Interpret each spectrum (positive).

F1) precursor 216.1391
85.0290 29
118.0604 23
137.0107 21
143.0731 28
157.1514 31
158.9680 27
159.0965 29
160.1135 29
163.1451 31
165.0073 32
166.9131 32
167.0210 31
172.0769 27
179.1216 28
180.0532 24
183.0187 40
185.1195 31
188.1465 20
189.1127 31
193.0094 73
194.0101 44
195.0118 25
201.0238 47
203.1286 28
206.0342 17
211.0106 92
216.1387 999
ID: Tentative composition C14H18NO+. A better scan would help confirm this. RT 401 s.

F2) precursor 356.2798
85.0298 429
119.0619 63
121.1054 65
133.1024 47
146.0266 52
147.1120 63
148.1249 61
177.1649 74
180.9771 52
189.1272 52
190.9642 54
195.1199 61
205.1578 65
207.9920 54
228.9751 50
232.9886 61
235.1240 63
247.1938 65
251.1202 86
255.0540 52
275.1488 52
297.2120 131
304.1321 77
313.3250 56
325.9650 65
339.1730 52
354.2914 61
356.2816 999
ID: Tentative composition C20H38NO4+. RT 423 s.

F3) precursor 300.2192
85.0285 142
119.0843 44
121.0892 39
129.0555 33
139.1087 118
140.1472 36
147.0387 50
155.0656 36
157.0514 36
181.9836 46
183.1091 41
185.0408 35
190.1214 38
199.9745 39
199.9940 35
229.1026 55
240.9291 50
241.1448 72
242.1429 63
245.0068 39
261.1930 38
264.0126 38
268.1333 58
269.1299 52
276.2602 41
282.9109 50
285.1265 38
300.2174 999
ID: Ion formula C16H30NO4+; adduct and structure open. A better scan would help confirm this. RT 308 s.

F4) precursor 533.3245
126.0234 228 C2H8NO3S+
148.0036 152
195.1215 102 C12H19S+
208.0710 81
209.1338 224
227.1810 98 C17H23+
319.2488 88
337.2502 378 C19H33N2O3+ (C7H16O4S lost)
338.2642 105
395.2558 156 C21H35N2O5+ (C5H14O2S lost)
413.2646 122
462.2647 999
463.2689 341
480.2417 85
480.2801 519 C26H42NO5S+ (2 H2O + NH3 lost)
481.2445 193
484.2534 119
498.2925 658 C26H44NO6S+ (H2O + NH3 lost)
499.2514 82
499.2935 145
500.2236 89
502.2626 137
516.2990 341 C26H46NO7S+ (NH3 lost)
517.3060 94
518.2289 115
518.3099 101
520.2495 103
533.3214 163
ID: [M+NH4]+ of C26H45NO7S; probably Taurocholic acid, CC(CCC(=O)NCCS(=O)(=O)O)C1CCC2C3C(O)CC4CC(O)CCC4(C)C3CC(O)C12C or a near isomer. Confidence 0.81. RT 335 s.
Chance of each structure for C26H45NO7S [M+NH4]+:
- Taurocholic acid, CC(CCC(=O)NCCS(=O)(=O)O)C1CCC2C3C(O)CC4CC(O)CCC4(C)C3CC(O)C12C: 0.37
- CC(CCC(=O)NCCS(=O)(=O)O)C1CCC2C3(O)CCC4CC(O)CCC4(C)C3CC(O)C12C: 0.09
- CC(CCC(=O)NCCS(=O)(=O)O)C1CCC2C3C(O)CC4CC(O)CCC4(C)C3(O)CCC12C: 0.05
- CC1CC(O)CC2CC(O)C3C(CC(O)C4(C)C(C(C)CCC(=O)NCCS(=O)(=O)O)CCC34)C12: 0.05
- CC(CCC(=O)NCCS(=O)(=O)O)C1C(O)CC2C3C(O)CC4CC(O)CCC4(C)C3CCC21C: 0.04
- not listed: 0.40

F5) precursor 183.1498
141.9607 70
155.8913 41
156.1388 999 C9H18NO+ (HCN lost)
157.1421 76
159.9691 206
164.9828 41
167.9979 44
178.1085 51
183.1495 967 C10H19N2O+ precursor
ID: C10H19N2O+; most likely C10H18N2O as [M+H]+. No structure assigned. A better scan would help confirm this. Confidence 0.90. RT 268 s.

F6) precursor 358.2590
82.9439 17
85.0289 214 C4H5O2+
95.0870 23 C7H11+
100.1149 19
123.0816 19 C8H11O+
130.0490 20
137.1410 22
144.1010 17
145.0514 55 C6H9O4+
145.0936 34
150.0984 19
153.1234 18
155.1464 33
163.0728 23
203.0783 26
221.8556 32
241.1368 17
269.0245 16
281.1718 19
282.1356 18
289.9824 17
299.1806 43
301.0167 18
309.8340 17
323.1832 17
344.9814 16
349.1892 18
358.2581 999 C19H36NO5+ precursor
ID: Tentative composition C19H36NO5+. Confidence 0.78. RT 343 s.

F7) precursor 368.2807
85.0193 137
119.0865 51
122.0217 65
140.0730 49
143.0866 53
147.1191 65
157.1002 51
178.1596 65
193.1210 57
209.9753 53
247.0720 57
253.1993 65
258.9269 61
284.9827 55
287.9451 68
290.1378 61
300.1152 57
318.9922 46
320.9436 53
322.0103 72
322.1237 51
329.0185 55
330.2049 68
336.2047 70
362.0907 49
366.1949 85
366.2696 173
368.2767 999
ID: Small ions: 143.0866 C11H11+, 119.0865 C9H11+. Formula: undetermined. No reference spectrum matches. RT 410 s.

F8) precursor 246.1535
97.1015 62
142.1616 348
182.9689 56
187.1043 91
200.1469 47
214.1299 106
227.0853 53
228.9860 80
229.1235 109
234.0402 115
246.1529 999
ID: Ion formula C12H24NO2S+; adduct and structure open. A better scan would help confirm this. RT 345 s.

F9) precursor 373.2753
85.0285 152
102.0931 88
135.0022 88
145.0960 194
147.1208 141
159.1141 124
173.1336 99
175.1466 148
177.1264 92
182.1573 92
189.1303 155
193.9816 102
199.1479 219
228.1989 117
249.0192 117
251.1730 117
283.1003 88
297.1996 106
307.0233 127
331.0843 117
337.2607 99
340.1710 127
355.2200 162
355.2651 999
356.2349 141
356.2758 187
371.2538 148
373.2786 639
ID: Ion formula C24H37O3+; adduct and structure open. RT 361 s.

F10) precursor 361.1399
84.0813 42 C5H10N+
134.0399 34
134.0801 29
147.0919 30 C9H11N2+
168.1019 38 C9H14NO2+ (C9H7NO4 lost)
170.0832 52 C8H12NO3+ (C10H9NO3 lost)
182.0928 39
183.1098 33
185.1110 34
199.0902 133
199.1204 72
200.0923 221 C9H14NO4+ (C9H7NO2 lost)
210.0921 35 C14H12NO+ (C4H9NO5 lost)
213.1015 74
227.0772 40
227.1187 120 C14H15N2O+ (C4H6O5 lost)
255.1144 144 C15H15N2O2+ (C3H6O4 lost)
258.1013 33
273.1255 522 C15H17N2O3+ (C3H4O3 lost)
274.1303 174
283.1080 170 C16H15N2O3+ (C2H6O3 lost)
301.1181 233 C16H17N2O4+ (C2H4O2 lost)
310.1508 34
313.0894 33
333.1445 187 C17H21N2O5+ (CO lost)
335.1525 57
359.1884 39
361.1421 999 C18H21N2O6+ precursor
ID: C18H21N2O6+; most likely C18H20N2O6 as [M+H]+. No structure assigned. Confidence 0.80. RT 268 s.

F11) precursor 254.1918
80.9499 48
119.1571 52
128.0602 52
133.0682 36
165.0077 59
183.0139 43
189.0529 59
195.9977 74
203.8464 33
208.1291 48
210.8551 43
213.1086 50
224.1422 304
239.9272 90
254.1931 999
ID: Tentative composition C18H24N+. A better scan would help confirm this. RT 317 s.

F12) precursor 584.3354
79.0570 46
87.1056 42
104.1090 141
124.9983 65
125.0590 42
146.9847 69 C4H4O4P+
184.0745 736 C5H15NO4P+
270.2349 52
272.1459 61 C20H18N+
297.1225 131
298.1292 50
315.1989 46 C20H27O3+
341.1139 44 C16H22O6P+
490.1507 58
507.2703 47
523.2228 72
548.3087 65
566.2520 86
566.3255 999 C30H49NO7P+ (H2O lost)
567.2708 53
567.3272 353
568.2660 48
568.3430 50
581.4288 44
582.3156 151
584.3348 150 C30H51NO8P+ precursor
ID: C30H51NO8P+; most likely C30H50NO8P as [M+H]+. No structure assigned. Class: Glycerophospholipids. Confidence 0.88. RT 402 s.

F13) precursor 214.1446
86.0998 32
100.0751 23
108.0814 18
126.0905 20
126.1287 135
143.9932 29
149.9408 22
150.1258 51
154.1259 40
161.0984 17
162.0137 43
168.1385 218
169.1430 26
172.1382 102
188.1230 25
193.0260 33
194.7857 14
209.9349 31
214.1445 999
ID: Ion formula C11H20NO3+; adduct and structure open. A better scan would help confirm this. RT 309 s.

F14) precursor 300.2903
95.0860 21 C7H11+
97.1004 21 C7H13+
133.0990 20
141.8516 14
149.1340 18 C11H17+ (C7H21NO2 lost)
212.1210 18
247.2440 14 C18H31+ (2 H2O + NH3 lost)
249.0838 14
264.2686 335 C18H34N+ (2 H2O lost)
265.2684 52
281.1601 14
282.2787 322 C18H36NO+ (H2O lost)
283.1980 14
283.2818 73
284.2879 29
300.2903 999 C18H38NO2+ precursor
ID: C18H38NO2+; most likely C18H37NO2 as [M+H]+. No structure assigned. A better scan would help confirm this. Confidence 0.81. RT 358 s.

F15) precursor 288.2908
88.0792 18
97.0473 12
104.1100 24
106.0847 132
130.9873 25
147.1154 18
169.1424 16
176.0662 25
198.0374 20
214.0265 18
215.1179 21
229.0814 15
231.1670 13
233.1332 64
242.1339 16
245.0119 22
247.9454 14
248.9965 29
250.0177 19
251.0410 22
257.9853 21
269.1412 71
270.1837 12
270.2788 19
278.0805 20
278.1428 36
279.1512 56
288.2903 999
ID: Tentative composition C17H38NO2+. RT 392 s.

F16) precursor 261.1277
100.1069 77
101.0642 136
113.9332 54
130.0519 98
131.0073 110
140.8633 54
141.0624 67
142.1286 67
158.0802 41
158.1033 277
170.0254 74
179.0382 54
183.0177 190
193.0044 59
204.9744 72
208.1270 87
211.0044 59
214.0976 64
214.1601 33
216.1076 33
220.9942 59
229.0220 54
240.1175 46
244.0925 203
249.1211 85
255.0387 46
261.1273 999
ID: Tentative composition C11H21N2O3S+. A better scan would help confirm this. RT 262 s.

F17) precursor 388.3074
85.0286 132 C4H5O2+
85.1179 8
99.9946 6
103.0419 7
123.1060 7
135.1109 6
144.1007 16
145.0505 29 C6H9O4+
146.0515 6
166.9908 7
167.0347 8
191.1782 11
198.1054 7
210.1945 8
218.0103 7
296.9965 8
305.0775 7
306.2666 7 C16H36NO4+ (C5H6O lost)
311.2231 14 C18H31O4+ (C3H11NO lost)
312.2215 9
317.0760 7
328.9389 7
329.2228 11
343.1929 10
347.2311 6
351.2414 7
386.2171 7
388.3062 999 C21H42NO5+ precursor
ID: Tentative composition C21H42NO5+. Confidence 0.55. RT 413 s.

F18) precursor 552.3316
84.0806 76 C5H10N+
86.0956 125 C5H12N+
104.1076 170 C5H14NO+
125.0012 92 C2H6O4P+
133.9742 84
152.0730 73
171.1180 86 C13H15+
184.0753 897
185.0807 92
283.2345 89
349.1948 84
363.7318 128
373.0906 86
375.1658 71
408.0368 78
417.0810 81
420.9619 76
444.5302 71
448.9590 81
452.2348 157
470.9897 99
499.0993 76
507.7817 76
526.9930 120
527.4954 73
532.6197 89
535.3229 94
552.3278 999 C26H51NO9P+ precursor
ID: A weak lead: PC 18:1;O, C26H50NO9P, [M+H]+. Confidence 0.56. RT 362 s.

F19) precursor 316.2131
85.0169 50
107.0837 46
116.0709 98 C5H10NO2+
132.0071 42
140.0746 66
144.0674 712 C6H10NO3+ (C10H20O2 lost)
149.0601 255 C9H9O2+ (C7H21NO3 lost)
150.0508 62
158.0812 143 C7H12NO3+ (C9H18O2 lost)
165.8136 40
188.0366 50
195.1365 60
204.0890 210 C8H14NO5+ (C8H16 lost)
224.9367 67
255.1387 56
257.0089 60
266.0784 52
270.2036 48
271.2193 46
287.0902 54
287.9931 54
293.1046 60
296.1841 54
297.1188 46
298.2885 62
304.1277 66
314.1866 64
316.2139 999 C16H30NO5+ precursor
ID: C16H30NO5+; most likely C16H29NO5 as [M+H]+. No structure assigned. Confidence 0.80. RT 322 s.

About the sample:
Sample origin: Mus musculus
Instrument: Bruker impact HD (Q-TOF)
Sample: time: embryonic day 17.5; material: placenta
Data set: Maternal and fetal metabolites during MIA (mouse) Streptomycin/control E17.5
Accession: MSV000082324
